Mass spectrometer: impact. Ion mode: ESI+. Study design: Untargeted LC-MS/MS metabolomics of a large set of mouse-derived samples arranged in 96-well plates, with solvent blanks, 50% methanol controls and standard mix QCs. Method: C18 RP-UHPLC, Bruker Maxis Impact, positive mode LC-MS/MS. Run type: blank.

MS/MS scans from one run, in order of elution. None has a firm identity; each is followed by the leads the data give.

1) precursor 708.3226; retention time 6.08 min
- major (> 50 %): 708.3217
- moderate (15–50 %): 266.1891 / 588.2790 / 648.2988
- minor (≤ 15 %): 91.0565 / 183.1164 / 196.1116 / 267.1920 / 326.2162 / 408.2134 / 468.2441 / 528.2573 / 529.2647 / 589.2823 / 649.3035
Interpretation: Neutral losses: C2H4O2 to 648.2988, C6H12O6 to 528.2573.

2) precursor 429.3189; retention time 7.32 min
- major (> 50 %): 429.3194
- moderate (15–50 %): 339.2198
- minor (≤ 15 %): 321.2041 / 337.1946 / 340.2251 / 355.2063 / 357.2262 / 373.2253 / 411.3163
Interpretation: Best ion formula, uncertain: C24H45O6+. This scan alone may not settle the call.

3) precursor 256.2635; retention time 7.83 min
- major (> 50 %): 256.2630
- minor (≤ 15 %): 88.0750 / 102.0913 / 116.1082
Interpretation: Likely Palmitamide, CCCCCCCCCCCCCCCC(N)=O or a close isomer (C16H33NO, [M+H]+). Class: Fatty Acyls. Confidence 0.77.
Ranked candidates for C16H33NO [M+H]+: Palmitamide, CCCCCCCCCCCCCCCC(N)=O 0.77; none of these 0.23

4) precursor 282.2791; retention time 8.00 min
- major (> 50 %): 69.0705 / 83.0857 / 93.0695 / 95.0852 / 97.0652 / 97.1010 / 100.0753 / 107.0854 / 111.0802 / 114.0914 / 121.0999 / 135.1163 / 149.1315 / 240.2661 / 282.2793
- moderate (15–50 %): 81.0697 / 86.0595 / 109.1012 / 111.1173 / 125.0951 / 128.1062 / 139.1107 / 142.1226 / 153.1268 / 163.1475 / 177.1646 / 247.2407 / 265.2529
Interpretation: Neutral losses: NH3 to 265.2529, H2O + NH3 to 247.2407. Peaks explained: 121.0999 C9H13+, 97.1010 C7H13+, 93.0695 C7H9+, 83.0857 C6H11+. Tentatively the lipid FA 18:1 amide (C18H35NO, [M+H]+). Confidence 0.51.

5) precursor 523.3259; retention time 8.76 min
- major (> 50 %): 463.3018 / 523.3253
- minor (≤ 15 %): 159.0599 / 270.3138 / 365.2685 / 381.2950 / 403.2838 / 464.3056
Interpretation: Neutral losses: C2H4O2 to 463.3018. Fragments: 403.2838 C25H39O4+, 381.2950 C21H42NaO4+, 365.2685 C22H37O4+. [M+Na]+ of C27H48O8; a weak lead is 2,3-diacetyloxypropyl 12-acetyloxyoctadecanoate, CCCCCCC(CCCCCCCCCCC(=O)OCC(COC(C)=O)OC(C)=O)OC(C)=O or something close to it. Confidence 0.52.
Ranked candidates for C27H48O8 [M+Na]+: 2,3-diacetyloxypropyl 12-acetyloxyoctadecanoate, CCCCCCC(CCCCCCCCCCC(=O)OCC(COC(C)=O)OC(C)=O)OC(C)=O 0.37; 1,3-diacetyloxypropan-2-yl 12-acetyloxyoctadecanoate, CCCCCCC(CCCCCCCCCCC(=O)OC(COC(C)=O)COC(C)=O)OC(C)=O 0.07; CCCCCCCC(CCCCCCCCCC(=O)OCC(COC(C)=O)OC(C)=O)OC(C)=O 0.06; 2,3-diacetyloxypropyl 3-acetyloxyoctadecanoate, CCCCCCCCCCCCCCCC(CC(=O)OCC(COC(C)=O)OC(C)=O)OC(C)=O 0.03; none of these 0.47

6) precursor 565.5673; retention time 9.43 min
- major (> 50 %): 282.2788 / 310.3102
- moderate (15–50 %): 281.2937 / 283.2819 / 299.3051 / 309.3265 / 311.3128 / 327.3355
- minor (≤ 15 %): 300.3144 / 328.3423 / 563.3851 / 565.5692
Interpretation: Main product ions: 327.3355 C20H43N2O+, 310.3102 C20H40NO+, 282.2788 C18H36NO+. Likely N-[2-(hexadecanoylamino)ethyl]octadecanamide, CCCCCCCCCCCCCCCCCC(=O)NCCNC(=O)CCCCCCCCCCCCCCC or a close isomer (C36H72N2O2, [M+H]+). Class: Fatty Acyls. Confidence 0.73.
Ranked candidates for C36H72N2O2 [M+H]+: N-[2-(hexadecanoylamino)ethyl]octadecanamide, CCCCCCCCCCCCCCCCCC(=O)NCCNC(=O)CCCCCCCCCCCCCCC 0.73; none of these 0.27

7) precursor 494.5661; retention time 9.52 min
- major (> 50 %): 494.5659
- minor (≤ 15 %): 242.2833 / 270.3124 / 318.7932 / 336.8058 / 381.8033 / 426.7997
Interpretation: Reads as inorganic or metal-containing ion. Confidence 0.80.

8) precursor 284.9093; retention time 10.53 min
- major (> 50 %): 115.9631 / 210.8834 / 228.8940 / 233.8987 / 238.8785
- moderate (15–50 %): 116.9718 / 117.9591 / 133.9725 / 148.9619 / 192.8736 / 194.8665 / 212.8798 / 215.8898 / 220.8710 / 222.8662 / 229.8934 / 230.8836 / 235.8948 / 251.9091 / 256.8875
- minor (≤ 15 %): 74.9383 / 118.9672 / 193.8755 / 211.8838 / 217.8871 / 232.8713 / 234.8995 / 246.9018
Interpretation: Reads as inorganic or metal-containing ion. Confidence 0.80.

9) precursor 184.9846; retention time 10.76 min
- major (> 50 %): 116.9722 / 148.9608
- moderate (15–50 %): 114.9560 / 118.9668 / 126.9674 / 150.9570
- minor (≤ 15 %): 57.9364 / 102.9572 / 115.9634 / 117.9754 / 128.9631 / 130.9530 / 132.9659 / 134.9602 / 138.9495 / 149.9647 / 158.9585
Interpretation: Reads as inorganic or metal-containing ion. Confidence 0.80.

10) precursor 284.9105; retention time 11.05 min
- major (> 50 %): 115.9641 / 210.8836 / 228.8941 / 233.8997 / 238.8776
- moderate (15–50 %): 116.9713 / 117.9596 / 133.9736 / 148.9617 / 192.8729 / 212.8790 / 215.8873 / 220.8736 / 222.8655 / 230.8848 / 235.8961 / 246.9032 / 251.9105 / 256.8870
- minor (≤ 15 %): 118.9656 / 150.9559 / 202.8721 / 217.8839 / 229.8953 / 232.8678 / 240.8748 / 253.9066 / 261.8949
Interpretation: Reads as inorganic or metal-containing ion. Confidence 0.80.

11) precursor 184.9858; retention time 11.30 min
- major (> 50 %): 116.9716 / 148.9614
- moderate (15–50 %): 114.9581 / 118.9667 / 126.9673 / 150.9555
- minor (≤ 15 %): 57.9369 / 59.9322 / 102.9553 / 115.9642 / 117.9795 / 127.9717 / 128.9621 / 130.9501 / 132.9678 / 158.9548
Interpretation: Reads as inorganic or metal-containing ion. Confidence 0.80.

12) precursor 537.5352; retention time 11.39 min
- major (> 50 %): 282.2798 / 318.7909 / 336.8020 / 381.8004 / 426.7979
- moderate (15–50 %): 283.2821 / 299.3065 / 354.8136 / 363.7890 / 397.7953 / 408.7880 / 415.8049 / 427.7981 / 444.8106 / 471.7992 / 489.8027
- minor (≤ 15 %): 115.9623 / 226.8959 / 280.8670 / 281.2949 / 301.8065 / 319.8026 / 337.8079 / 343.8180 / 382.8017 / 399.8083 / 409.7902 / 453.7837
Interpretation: [M+H]+ of C34H68N2O2; a weak lead is N-[2-(hexadecanoylamino)ethyl]hexadecanamide, CCCCCCCCCCCCCCCC(=O)NCCNC(=O)CCCCCCCCCCCCCCC or something close to it. Much of the strong signal is not assigned to this ion.

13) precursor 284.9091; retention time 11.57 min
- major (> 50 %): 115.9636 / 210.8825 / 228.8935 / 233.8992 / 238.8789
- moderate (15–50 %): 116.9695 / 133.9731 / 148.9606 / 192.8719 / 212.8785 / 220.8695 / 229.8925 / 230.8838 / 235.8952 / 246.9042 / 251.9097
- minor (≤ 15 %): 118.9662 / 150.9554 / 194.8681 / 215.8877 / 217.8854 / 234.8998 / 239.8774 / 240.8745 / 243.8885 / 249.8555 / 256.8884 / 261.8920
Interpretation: Reads as inorganic or metal-containing ion. Confidence 0.80.

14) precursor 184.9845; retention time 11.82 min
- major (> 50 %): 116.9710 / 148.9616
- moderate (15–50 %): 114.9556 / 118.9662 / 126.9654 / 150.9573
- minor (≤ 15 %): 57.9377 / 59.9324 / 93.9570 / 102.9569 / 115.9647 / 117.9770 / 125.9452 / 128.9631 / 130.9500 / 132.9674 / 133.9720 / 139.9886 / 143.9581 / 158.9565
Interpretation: Reads as inorganic or metal-containing ion. Confidence 0.80.

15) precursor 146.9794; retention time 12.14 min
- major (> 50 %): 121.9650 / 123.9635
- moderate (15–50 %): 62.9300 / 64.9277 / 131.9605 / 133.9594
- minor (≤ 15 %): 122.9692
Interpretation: Reads as inorganic or metal-containing ion. Confidence 0.80.

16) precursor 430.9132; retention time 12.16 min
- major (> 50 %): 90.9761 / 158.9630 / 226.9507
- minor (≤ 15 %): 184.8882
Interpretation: Reads as inorganic or metal-containing ion. Confidence 0.80.

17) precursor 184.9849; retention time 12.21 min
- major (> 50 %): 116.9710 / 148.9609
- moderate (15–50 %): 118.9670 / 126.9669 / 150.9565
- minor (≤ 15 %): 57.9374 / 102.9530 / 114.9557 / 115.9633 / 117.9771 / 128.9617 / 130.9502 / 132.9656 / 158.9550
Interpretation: Reads as inorganic or metal-containing ion. Confidence 0.80.

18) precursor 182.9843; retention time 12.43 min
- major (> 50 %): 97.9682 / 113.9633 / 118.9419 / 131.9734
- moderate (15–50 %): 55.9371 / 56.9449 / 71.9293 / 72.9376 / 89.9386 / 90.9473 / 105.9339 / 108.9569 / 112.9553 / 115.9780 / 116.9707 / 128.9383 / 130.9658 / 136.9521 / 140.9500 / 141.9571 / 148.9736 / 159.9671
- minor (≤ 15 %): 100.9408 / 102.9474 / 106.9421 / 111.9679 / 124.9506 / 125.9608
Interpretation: Reads as inorganic or metal-containing ion. This scan alone may not settle the call. Confidence 0.78.
